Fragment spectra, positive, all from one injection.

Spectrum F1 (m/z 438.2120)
strong (>30%): 84.0809 310.2380 339.1595 [C21H23O4+] 357.1703 [C21H25O5+] 375.1816 [C21H27O6+] 385.1651 [C22H25O6+] 403.1365 403.1759 [C22H27O7+] 421.1455 421.1949
medium (5-30%): 109.0650 [C7H9O+] 255.1384 [C17H19O2+] 269.1543 [C18H21O2+] 283.1331 297.1488 [C19H21O3+] 311.1283 [C19H19O4+] 311.1645 [C20H23O3+] 315.1593 [C19H23O4+] 325.1438 [C20H21O4+] 329.1387 [C19H21O5+] 329.1753 [C20H25O4+] 343.1548 [C20H23O5+] 357.1326 [C20H21O6+] 361.1666 367.1544 [C22H23O5+] 375.1433 [C20H23O7+] 385.1257 438.2075
ID: Ion formula C22H32NO8+; adduct and structure open. Retention 5.8 min.

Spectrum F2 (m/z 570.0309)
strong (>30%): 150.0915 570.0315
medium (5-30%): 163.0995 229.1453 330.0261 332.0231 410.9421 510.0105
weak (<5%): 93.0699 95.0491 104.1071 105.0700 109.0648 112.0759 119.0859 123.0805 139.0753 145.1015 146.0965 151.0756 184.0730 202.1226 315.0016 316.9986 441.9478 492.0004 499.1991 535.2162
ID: Neutral losses: C2H4O2 to 510.0105. Fragments with one fitting formula: 151.0756 C9H11O2+, 150.0915 C9H12NO+, 146.0965 C10H12N+, 145.1015 C11H13+, 123.0805 C8H11O+, 119.0859 C9H11+, 112.0759 C6H10NO+, 109.0648 C7H9O+, 105.0700 C8H9+, 104.1071 C5H14NO+, 95.0491 C6H7O+, 93.0699 C7H9+. Retention 5.9 min.

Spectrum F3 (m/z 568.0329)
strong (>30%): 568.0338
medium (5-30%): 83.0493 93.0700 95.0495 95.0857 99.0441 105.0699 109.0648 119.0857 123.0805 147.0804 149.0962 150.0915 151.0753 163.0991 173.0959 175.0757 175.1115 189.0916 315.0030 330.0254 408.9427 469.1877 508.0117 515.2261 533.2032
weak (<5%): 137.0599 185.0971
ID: Neutral losses: C2H4O2 to 508.0117. Fragments with one fitting formula: 173.0959 C12H13O+, 150.0915 C9H12NO+, 149.0962 C10H13O+, 137.0599 C8H9O2+, 123.0805 C8H11O+, 119.0857 C9H11+, 109.0648 C7H9O+, 105.0699 C8H9+, 99.0441 C5H7O2+, 95.0857 C7H11+, 95.0495 C6H7O+, 93.0700 C7H9+, 83.0493 C5H7O+. Retention 6.0 min.

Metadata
Source given for the study: Ocean Environmental Samples
Acquired on: Q Exactive
Method: Q Exactive LC-MS
Title: 220420 PlumesBlooms EnvMetabOrbi
Accession: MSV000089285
